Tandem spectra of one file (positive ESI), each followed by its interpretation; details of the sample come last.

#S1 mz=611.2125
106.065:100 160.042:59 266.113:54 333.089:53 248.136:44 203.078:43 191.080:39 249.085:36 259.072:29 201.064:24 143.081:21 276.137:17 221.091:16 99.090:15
Small ions: 106.065 C7H8N+, 99.090 C5H11N2+. Eluted at 3.0 min.

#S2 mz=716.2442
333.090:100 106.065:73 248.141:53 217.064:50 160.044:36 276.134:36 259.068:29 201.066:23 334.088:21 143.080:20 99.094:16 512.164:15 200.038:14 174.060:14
Small ions: 106.065 C7H8N+. Eluted at 3.0 min.

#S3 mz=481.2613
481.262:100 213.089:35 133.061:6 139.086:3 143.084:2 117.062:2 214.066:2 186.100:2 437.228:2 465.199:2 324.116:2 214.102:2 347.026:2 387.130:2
[M+Na]+ of C20H42O11, probably decaethylene glycol, OCCOCCOCCOCCOCCOCCOCCOCCOCCOCCO. Another ion of the same compound would help confirm this. Eluted at 3.1 min.
Fragment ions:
- 481.262 = C20H42NaO11+ (precursor)
- 213.089 = C14H13O2+
- 143.084 = C11H11+

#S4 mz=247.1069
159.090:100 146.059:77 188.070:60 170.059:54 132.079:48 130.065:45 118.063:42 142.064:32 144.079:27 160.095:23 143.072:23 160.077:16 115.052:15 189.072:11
Composition C13H15N2O3+; not identified further. Another ion of the same compound would help confirm this. Eluted at 3.1 min.

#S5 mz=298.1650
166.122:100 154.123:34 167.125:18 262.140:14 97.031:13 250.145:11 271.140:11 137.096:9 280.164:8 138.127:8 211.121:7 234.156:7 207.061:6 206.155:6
Best ion formula, uncertain: C15H24NO5+. Eluted at 3.1 min.
Fragment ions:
- 271.140 = C13H21NO5+•
- 166.122 = C10H16NO+
- 154.123 = C9H16NO+
- 138.127 = C9H16N+
- 137.096 = C9H13O+

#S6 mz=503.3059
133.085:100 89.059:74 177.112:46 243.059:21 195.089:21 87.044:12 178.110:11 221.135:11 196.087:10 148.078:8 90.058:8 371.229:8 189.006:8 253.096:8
[M+H]+ of C22H46O12, probably undecaethylene glycol, OCCOCCOCCOCCOCCOCCOCCOCCOCCOCCOCCO. A better scan would help confirm this. Eluted at 3.2 min.
Fragment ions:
- 196.087 = C14H12O+•
- 177.112 = C8H17O4+ (*CCOCCOCCOCCO)
- 133.085 = C6H13O3+ (*CCOCCOCCO)
- 89.059 = C4H9O2+ (*CCOCCO)
- 87.044 = C4H7O2+
Chance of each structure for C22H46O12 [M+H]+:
- 0.79 undecaethylene glycol, OCCOCCOCCOCCOCCOCCOCCOCCOCCOCCOCCO
- 0.21 something else

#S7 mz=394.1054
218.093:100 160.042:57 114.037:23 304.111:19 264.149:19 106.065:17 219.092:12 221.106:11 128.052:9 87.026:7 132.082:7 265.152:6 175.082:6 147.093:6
C17H20N3O6S+; most likely C17H19N3O6S as [M+H]+. No structure assigned. Eluted at 3.2 min.
Fragment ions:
- 304.111 = C15H18N3O2S+ (loss of C2H2O4)
- 221.106 = C15H13N2+
- 219.092 = C15H11N2+
- 218.093 = C13H14O3+•
- 160.042 = C6H10NO2S+
- 128.052 = C6H10NS+
- 114.037 = C5H8NS+
- 106.065 = C7H8N+
- 87.026 = C4H7S+

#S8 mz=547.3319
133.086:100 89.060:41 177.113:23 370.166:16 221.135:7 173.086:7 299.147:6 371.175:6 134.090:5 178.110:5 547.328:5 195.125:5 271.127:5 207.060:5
[M+H]+ of C24H50O13; best candidate, uncertain: dodecaethylene glycol, OCCOCCOCCOCCOCCOCCOCCOCCOCCOCCOCCOCCO. Eluted at 3.3 min.
Fragment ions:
- 547.328 = C24H51O13+ (precursor)
- 299.147 = C15H23O6+
- 133.086 = C6H13O3+
- 89.060 = C4H9O2+
Chance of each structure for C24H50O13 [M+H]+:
- 0.70 dodecaethylene glycol, OCCOCCOCCOCCOCCOCCOCCOCCOCCOCCOCCOCCO
- 0.04 OCCOCCOCCOCCOCCOCCCCOCCOCCOCCOCCOCCOO
- 0.26 something else

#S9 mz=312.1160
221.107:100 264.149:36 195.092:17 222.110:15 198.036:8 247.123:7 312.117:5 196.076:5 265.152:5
[M+H]+ of C17H17N3OS, probably 6-piperazin-1-ylbenzo[b][1,4]benzothiazepine 11-oxide, O=S1c2ccccc2N=C(N2CCNCC2)c2ccccc21. Eluted at 3.3 min.
Fragment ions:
- 312.117 = C17H18N3OS+ (precursor)
- 264.149 = C17H18N3+ (loss of OS)
- 247.123 = C17H15N2+ (loss of H3NOS)
- 221.107 = C15H13N2+ (loss of C2H5NOS)
- 198.036 = C12H8NS+
- 196.076 = C13H10NO+
- 195.092 = C13H11N2+
Chance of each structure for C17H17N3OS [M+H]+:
- 0.77 6-piperazin-1-ylbenzo[b][1,4]benzothiazepine 11-oxide, O=S1c2ccccc2N=C(N2CCNCC2)c2ccccc21
- 0.23 something else

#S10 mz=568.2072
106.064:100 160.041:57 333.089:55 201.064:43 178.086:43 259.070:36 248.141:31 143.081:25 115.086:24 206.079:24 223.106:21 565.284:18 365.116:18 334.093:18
Best ion formula, uncertain: C24H34N5O9S+. Eluted at 3.3 min.
Fragment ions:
- 365.116 = C17H21N2O5S+
- 333.089 = C16H17N2O4S+
- 223.106 = C11H15N2O3+
- 178.086 = C10H12NO2+
- 160.041 = C6H10NO2S+
- 143.081 = C6H11N2O2+
- 115.086 = C5H11N2O+
- 106.064 = C7H8N+

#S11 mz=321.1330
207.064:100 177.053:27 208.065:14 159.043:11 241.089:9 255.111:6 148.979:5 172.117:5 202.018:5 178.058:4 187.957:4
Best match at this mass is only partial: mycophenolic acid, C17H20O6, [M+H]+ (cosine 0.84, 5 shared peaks). Eluted at 3.3 min.

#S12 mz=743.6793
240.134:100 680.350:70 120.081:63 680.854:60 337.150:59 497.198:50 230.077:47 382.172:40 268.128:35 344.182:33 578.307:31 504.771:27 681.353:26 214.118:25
Small ions: 120.081 C8H10N+. Eluted at 3.3 min.

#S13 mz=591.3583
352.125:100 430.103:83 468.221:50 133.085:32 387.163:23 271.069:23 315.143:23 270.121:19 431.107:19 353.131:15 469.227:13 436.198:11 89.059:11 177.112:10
Best ion formula, uncertain: C26H55O14+. A better scan would help confirm this. Much of the strong signal is not assigned to this ion. Eluted at 3.4 min.

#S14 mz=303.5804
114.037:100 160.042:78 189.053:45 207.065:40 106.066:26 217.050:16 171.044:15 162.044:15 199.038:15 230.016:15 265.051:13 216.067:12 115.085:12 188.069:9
Not annotated. Eluted at 3.4 min.

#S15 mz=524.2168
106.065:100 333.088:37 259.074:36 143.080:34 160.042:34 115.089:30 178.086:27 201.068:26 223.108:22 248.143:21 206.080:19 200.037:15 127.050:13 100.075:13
Best ion formula, uncertain: C23H34N5O7S+. Eluted at 3.4 min.
Fragment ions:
- 223.108 = C11H15N2O3+
- 206.080 = C11H12NO3+
- 201.068 = C8H13N2O2S+
- 200.037 = C8H10NO3S+
- 178.086 = C10H12NO2+
- 160.042 = C6H10NO2S+
- 143.080 = C6H11N2O2+
- 127.050 = C5H7N2O2+
- 106.065 = C7H8N+
- 100.075 = C5H10NO+

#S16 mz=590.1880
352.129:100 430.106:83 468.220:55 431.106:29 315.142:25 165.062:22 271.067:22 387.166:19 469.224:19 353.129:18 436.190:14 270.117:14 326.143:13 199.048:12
Unknown. Eluted at 3.4 min.

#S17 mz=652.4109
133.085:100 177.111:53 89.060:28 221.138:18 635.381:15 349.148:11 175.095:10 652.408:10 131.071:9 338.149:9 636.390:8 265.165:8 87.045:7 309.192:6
[M+NH4]+ of C28H58O15, probably HO-PEG14-OH, OCCOCCOCCOCCOCCOCCOCCOCCOCCOCCOCCOCCOCCOCCO. Eluted at 3.5 min.
Fragment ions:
- 652.408 = C28H62NO15+ (precursor)
- 635.381 = C28H59O15+ (loss of NH3)
- 349.148 = C15H25O9+
- 221.138 = C10H21O5+ (*CCOCCOCCOCCOCCO)
- 177.111 = C8H17O4+ (*CCOCCOCCOCCO)
- 175.095 = C8H15O4+
- 133.085 = C6H13O3+ (*CCOCCOCCO)
- 89.060 = C4H9O2+ (*CCOCCO)
Chance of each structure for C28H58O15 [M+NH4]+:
- 0.84 HO-PEG14-OH, OCCOCCOCCOCCOCCOCCOCCOCCOCCOCCOCCOCCOCCOCCO
- 0.16 something else

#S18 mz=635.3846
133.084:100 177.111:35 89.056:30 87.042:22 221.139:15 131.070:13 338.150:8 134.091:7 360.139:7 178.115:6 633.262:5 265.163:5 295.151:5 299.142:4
Composition C28H59O15+; not identified further. A better scan would help confirm this. Much of the strong signal is not assigned to this ion. Eluted at 3.5 min.

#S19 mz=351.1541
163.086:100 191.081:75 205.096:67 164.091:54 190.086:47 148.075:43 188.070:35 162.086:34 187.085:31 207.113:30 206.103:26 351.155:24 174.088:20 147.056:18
Best ion formula, uncertain: C17H23N2O6+. Another ion of the same compound would help confirm this. Eluted at 3.5 min.
Fragment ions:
- 351.155 = C17H23N2O6+ (precursor)
- 207.113 = C11H15N2O2+
- 206.103 = C11H14N2O2+•
- 205.096 = C11H13N2O2+
- 191.081 = C10H11N2O2+
- 190.086 = C11H12NO2+
- 188.070 = C11H10NO2+
- 187.085 = C11H11N2O+
- 164.091 = C6H14NO4+
- 163.086 = C9H11N2O+
- 148.075 = C9H10NO+

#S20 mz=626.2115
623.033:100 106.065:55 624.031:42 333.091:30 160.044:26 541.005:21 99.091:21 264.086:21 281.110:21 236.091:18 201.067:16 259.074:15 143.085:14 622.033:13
Small ions: 143.085 C11H11+, 106.065 C7H8N+, 99.091 C5H11N2+. Eluted at 3.5 min.

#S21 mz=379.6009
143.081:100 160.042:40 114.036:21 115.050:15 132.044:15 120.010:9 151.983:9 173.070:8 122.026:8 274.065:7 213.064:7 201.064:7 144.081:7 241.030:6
Small ions: 143.081 C6H11N2O2+. Eluted at 3.5 min.

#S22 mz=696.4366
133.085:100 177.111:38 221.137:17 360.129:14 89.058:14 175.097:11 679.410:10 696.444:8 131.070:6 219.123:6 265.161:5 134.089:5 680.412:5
[M+NH4]+ of C30H62O16; best candidate, uncertain: HO-PEG15-OH, OCCOCCOCCOCCOCCOCCOCCOCCOCCOCCOCCOCCOCCOCCOCCO. Likely class: Organooxygen compounds. Eluted at 3.5 min.
Fragment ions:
- 679.410 = C30H63O16+ (loss of NH3)
- 360.129 = C15H22NO9+
- 221.137 = C10H21O5+
- 219.123 = C10H19O5+
- 177.111 = C8H17O4+
- 175.097 = C8H15O4+
- 133.085 = C6H13O3+
- 131.070 = C6H11O3+
Chance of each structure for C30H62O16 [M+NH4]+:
- 0.69 HO-PEG15-OH, OCCOCCOCCOCCOCCOCCOCCOCCOCCOCCOCCOCCOCCOCCOCCO
- 0.31 something else

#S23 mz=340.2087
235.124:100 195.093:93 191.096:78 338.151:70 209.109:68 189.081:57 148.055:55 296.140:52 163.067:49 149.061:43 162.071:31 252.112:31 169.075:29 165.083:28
No annotation. Eluted at 3.5 min.

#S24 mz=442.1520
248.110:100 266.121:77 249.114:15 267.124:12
Precursor loses C6H8O6 to 266.121. Formula candidates: C20H28NO8S+ (100% of fragment height). Eluted at 3.6 min.

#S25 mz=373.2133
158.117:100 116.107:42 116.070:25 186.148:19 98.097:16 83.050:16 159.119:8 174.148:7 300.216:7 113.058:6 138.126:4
Small ions: 116.070 C5H10NO2+, 98.097 C6H12N+, 83.050 C5H7O+. Eluted at 3.6 min.

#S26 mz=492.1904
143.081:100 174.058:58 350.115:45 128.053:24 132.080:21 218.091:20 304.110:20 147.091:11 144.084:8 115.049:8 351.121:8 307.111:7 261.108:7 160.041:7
[M+H]+ of C22H29N5O6S, probably CCN1CCN(C(=O)NC(C(=O)NCC2NC(C(=O)O)C(C)(C)S2)c2ccccc2)C(=O)C1=O. Eluted at 3.7 min.
Fragment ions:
- 350.115 = C16H20N3O4S+ (*C(=O)NC(C(=O)NCC1NC(C(=O)O)C(C)(C)S1)c1ccccc1)
- 307.111 = C15H19N2O3S+ (*C(C(=O)NCC1NC(C(=O)O)C(C)(C)S1)c1ccccc1)
- 304.110 = C15H18N3O2S+
- 261.108 = C10H17N2O6+
- 218.091 = C11H12N3O2+
- 174.058 = C7H12NO2S+ (*CC1NC(C(=O)O)C(C)(C)S1)
- 160.041 = C6H10NO2S+ (*C1NC(C(=O)O)C(C)(C)S1)
- 147.091 = C9H11N2+
- 143.081 = C6H11N2O2+ (*N1CCN(CC)C(=O)C1=O)
- 132.080 = C9H10N+
- 128.053 = C6H10NS+
- 115.049 = C4H7N2O2+
Chance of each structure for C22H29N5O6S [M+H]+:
- 0.74 CCN1CCN(C(=O)NC(C(=O)NCC2NC(C(=O)O)C(C)(C)S2)c2ccccc2)C(=O)C1=O
- 0.26 something else

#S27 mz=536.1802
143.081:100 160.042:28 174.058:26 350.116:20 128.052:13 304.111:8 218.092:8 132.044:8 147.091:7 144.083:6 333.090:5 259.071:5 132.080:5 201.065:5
Tentatively CCN1CCN(C(=O)NC(C(=O)NC(C(=O)O)C2NC(C(=O)O)C(C)(C)S2)c2ccccc2)C(=O)C1=O or a related isomer (C23H29N5O8S, [M+H]+). Eluted at 3.7 min.
Fragment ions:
- 350.116 = C16H20N3O4S+
- 333.090 = C16H17N2O4S+
- 218.092 = C11H12N3O2+
- 174.058 = C7H12NO2S+
- 160.042 = C6H10NO2S+
- 147.091 = C9H11N2+
- 143.081 = C6H11N2O2+
- 132.080 = C9H10N+
- 132.044 = C8H6NO+
- 128.052 = C6H10NS+
Chance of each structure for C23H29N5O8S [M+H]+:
- 0.69 CCN1CCN(C(=O)NC(C(=O)NC(C(=O)O)C2NC(C(=O)O)C(C)(C)S2)c2ccccc2)C(=O)C1=O
- 0.31 something else

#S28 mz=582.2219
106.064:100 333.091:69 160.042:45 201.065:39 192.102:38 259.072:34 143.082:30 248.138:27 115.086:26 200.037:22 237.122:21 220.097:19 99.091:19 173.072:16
C25H36N5O9S+; most likely C25H35N5O9S as [M+H]+. No structure assigned. Eluted at 3.7 min.
Fragment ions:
- 248.138 = C13H18N3O2+
- 237.122 = C12H17N2O3+
- 220.097 = C12H14NO3+
- 200.037 = C8H10NO3S+
- 192.102 = C11H14NO2+
- 160.042 = C6H10NO2S+
- 143.082 = C6H11N2O2+
- 115.086 = C5H11N2O+
- 106.064 = C7H8N+
- 99.091 = C5H11N2+
Chance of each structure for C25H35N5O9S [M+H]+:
- 0.15 CCOC(=O)C(NC(=O)C(NC(=O)NCCN(CC)C(=O)C(=O)O)c1ccccc1)C1NC(C(=O)O)C(C)(C)S1 (in silico)
- 0.85 something else

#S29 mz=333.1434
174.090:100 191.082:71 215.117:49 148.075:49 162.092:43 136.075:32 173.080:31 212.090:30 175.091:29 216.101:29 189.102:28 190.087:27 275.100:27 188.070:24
Best ion formula, uncertain: C17H21N2O5+. Eluted at 3.7 min.
Fragment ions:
- 216.101 = C13H14NO2+
- 215.117 = C13H15N2O+
- 212.090 = C10H14NO4+
- 191.082 = C10H11N2O2+
- 189.102 = C11H13N2O+
- 188.070 = C11H10NO2+
- 174.090 = C11H12NO+
- 173.080 = C8H13O4+
- 162.092 = C10H12NO+
- 148.075 = C9H10NO+
- 136.075 = C8H10NO+

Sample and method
Organism or sample type: Homo sapiens
Acquired on: maXis
Material: plasma
Data set: S aureus infection biomarkers
Tags: GNPS, Metabolomics, plasma, human
